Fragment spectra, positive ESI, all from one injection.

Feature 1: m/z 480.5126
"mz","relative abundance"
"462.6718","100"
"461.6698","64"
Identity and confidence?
Best ion formula, uncertain: C32H66NO+. It comes off at 3891 s.

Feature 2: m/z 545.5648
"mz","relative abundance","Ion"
"545.5695","100","C38H73O+ (precursor)"
"123.1168","36","C9H15+"
"109.1012","34","C8H13+"
"167.1430","21","C11H19O+"
"95.0856","19","C7H11+"
"97.1012","18","C7H13+"
"121.1011","16","C9H13+"
"149.1324","16","C11H17+"
"137.1324","15","C10H17+"
"191.1793","13","C14H23+"
"111.1169","13","C8H15+"
"125.0961","11","C8H13O+"
"97.0649","9","C6H9O+"
"135.1168","9","C10H15+"
"107.0856","9","C8H11+"
"151.1480","8","C11H19+"
"177.1636","7","C13H21+"
"125.1323","7","C9H17+"
"527.5584","7","C38H71+ (loss of H2O)"
"163.1481","6","C12H19+"
"139.1117","5","C9H15O+"
"165.1638","4","C12H21+"
"111.0805","3","C7H11O+"
"181.1582","3","C12H21O+"
"209.1901","2","C14H25O+"
"205.1955","2","C15H25+"
"233.2266","2","C17H29+"
"93.0698","2","C7H9+"
"99.1173","2","C7H15+"
"139.1481","2","C10H19+"
"153.1269","2","C10H17O+"
"179.1788","2","C13H23+"
"219.2104","1",""
"487.5239","1",""
"99.0805","1",""
"113.0963","1",""
Annotation?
Best ion formula, uncertain: C38H73O+. Another ion of the same compound would help confirm this. (p = 0.53). It comes off at 3891 s.

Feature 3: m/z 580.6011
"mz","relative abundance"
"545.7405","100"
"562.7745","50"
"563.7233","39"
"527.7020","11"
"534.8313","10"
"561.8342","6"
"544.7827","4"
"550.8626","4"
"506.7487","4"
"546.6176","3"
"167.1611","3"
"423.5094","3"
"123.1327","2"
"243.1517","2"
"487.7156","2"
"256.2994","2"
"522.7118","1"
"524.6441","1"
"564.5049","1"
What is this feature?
Composition C38H78NO2+; not identified further. A better scan would help confirm this. Much of the strong signal is not assigned to this ion. It comes off at 3893 s.

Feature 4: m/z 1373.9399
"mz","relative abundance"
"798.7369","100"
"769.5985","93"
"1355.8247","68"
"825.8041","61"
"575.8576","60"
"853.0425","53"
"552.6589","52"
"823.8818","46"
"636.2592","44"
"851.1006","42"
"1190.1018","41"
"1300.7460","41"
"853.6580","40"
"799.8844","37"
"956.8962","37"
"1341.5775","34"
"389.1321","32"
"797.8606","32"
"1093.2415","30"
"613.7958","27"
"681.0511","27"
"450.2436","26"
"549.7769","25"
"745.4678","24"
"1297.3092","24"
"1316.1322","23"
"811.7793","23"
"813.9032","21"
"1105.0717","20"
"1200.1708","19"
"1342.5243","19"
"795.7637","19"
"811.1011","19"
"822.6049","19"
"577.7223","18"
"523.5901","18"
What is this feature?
Best ion formula, uncertain: C75H139O17P2+. Another ion of the same compound would help confirm this. Much of the strong signal is not assigned to this ion. It comes off at 3894 s.

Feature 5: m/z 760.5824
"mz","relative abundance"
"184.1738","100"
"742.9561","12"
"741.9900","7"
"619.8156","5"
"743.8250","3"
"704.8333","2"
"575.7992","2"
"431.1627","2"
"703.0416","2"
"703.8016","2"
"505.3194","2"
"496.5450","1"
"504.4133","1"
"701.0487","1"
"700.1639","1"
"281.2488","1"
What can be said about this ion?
Best ion formula, uncertain: C42H83NO8P+. Much of the strong signal is not assigned to this ion. It comes off at 3894 s.

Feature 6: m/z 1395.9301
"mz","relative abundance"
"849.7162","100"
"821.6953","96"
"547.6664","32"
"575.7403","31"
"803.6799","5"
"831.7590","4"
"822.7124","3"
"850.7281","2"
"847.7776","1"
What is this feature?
Best ion formula, uncertain: C75H138NaO17P2+. A better scan would help confirm this. Much of the strong signal is not assigned to this ion. It comes off at 3897 s.

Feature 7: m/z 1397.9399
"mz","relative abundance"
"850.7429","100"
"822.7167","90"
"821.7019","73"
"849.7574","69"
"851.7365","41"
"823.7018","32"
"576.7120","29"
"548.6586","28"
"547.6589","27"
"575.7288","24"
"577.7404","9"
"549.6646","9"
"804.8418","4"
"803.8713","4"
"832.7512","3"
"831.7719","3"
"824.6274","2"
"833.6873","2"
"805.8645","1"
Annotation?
Best ion formula, uncertain: C75H138NaO17P2+. The selected precursor is its M+2 isotope peak. It comes off at 3898 s.

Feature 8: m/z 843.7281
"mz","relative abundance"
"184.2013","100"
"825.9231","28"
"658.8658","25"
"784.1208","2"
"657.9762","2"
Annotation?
Best ion formula, uncertain: C49H100N2O6P+. A better scan would help confirm this. Much of the strong signal is not assigned to this ion. It comes off at 3900 s.

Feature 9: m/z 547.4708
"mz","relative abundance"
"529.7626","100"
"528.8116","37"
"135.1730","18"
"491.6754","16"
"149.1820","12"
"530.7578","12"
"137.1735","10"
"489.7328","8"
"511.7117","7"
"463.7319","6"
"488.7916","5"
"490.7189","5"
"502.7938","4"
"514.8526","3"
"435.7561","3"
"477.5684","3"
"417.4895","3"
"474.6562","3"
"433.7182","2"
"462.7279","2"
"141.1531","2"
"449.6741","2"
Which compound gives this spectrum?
Composition C35H63O4+; not identified further. A better scan would help confirm this. It comes off at 3900 s.

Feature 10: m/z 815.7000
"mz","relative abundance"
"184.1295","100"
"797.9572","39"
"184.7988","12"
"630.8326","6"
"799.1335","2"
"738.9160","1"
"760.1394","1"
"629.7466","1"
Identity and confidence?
Best ion formula, uncertain: C47H96N2O6P+. Much of the strong signal is not assigned to this ion. It comes off at 3906 s.

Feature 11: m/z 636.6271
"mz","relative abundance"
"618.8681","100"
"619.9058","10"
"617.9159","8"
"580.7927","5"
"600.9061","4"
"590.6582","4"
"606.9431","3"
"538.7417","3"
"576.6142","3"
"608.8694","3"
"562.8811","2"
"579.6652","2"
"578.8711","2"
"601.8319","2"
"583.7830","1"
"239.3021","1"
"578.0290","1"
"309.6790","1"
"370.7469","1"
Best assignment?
Best ion formula, uncertain: C41H82NO3+. A better scan would help confirm this. It comes off at 3909 s.

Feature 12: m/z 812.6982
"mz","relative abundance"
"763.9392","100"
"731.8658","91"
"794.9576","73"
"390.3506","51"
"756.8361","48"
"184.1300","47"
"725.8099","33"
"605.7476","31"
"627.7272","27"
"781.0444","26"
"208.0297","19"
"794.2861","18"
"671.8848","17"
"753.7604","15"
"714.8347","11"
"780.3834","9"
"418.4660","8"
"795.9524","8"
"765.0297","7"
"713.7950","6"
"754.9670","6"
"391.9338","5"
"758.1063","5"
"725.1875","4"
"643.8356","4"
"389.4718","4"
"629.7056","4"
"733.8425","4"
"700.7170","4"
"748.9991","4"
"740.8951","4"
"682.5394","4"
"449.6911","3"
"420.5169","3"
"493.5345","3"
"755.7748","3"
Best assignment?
Best ion formula, uncertain: C48H94NO8+. A better scan would help confirm this. Much of the strong signal is not assigned to this ion. It comes off at 3911 s.

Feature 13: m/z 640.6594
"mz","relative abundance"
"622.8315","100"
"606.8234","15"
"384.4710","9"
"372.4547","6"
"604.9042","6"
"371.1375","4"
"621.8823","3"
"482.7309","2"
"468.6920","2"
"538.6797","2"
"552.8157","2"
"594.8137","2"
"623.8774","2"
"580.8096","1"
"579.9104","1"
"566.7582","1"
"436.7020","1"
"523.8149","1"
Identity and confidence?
Best ion formula, uncertain: C41H86NO3+. A better scan would help confirm this. Much of the strong signal is not assigned to this ion. It comes off at 3913 s.

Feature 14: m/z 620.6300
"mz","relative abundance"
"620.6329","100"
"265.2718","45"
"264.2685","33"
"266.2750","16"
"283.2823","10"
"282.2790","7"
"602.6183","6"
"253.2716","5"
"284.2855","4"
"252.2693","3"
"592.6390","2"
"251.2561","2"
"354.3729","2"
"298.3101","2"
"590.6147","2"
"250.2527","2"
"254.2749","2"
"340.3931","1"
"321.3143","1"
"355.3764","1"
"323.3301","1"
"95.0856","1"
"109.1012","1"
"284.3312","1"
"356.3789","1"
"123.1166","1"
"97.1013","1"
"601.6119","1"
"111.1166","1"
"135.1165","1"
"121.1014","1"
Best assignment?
Reads as inorganic or metal-containing ion. A better scan would help confirm this. (p = 0.78). It comes off at 3917 s.

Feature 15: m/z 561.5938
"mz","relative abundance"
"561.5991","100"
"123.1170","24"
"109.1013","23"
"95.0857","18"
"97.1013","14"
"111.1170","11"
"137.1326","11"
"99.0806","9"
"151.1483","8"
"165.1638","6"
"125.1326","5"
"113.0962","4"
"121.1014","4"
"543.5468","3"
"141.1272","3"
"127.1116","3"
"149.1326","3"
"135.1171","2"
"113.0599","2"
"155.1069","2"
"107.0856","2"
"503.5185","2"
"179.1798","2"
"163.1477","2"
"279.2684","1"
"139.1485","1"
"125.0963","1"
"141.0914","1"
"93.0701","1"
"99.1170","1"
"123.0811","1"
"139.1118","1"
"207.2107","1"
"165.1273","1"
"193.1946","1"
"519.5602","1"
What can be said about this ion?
Tentative formulas, best first: C39H77O+ (score 0.22, explains 90%). Small ions: 165.1638 C12H21+, 163.1477 C12H19+, 151.1483 C11H19+, 149.1326 C11H17+, 141.0914 C8H13O2+, 139.1485 C10H19+, 137.1326 C10H17+, 135.1171 C10H15+, 125.1326 C9H17+, 123.1170 C9H15+, 123.0811 C8H11O+, 121.1014 C9H13+, 111.1170 C8H15+, 109.1013 C8H13+, 107.0856 C8H11+, 99.1170 C7H15+, 97.1013 C7H13+, 95.0857 C7H11+, 93.0701 C7H9+. It comes off at 3921 s.

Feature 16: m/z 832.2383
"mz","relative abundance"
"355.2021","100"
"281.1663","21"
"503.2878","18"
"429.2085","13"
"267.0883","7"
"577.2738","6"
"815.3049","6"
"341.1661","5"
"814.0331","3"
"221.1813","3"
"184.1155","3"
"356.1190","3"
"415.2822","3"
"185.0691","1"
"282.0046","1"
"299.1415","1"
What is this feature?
Reads as siloxane background ion. A better scan would help confirm this. (p = 0.93). It comes off at 3922 s.

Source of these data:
Sample origin: Homo sapiens
MS platform: LTQ Orbitrap Velos
Study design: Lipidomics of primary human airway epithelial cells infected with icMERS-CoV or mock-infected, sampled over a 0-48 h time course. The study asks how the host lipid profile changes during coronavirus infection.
Preparation in this study: MPLEx chloroform/methanol extraction of cell monolayers; lipid (organic) phase analysed by LC-MS/MS on an LTQ Orbitrap Velos, positive mode, HSS T3 column.
Material: primary human airway epithelial cells
Method: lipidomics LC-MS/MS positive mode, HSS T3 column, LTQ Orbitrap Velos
Treatment: mock infection
Time: 12 h
Title: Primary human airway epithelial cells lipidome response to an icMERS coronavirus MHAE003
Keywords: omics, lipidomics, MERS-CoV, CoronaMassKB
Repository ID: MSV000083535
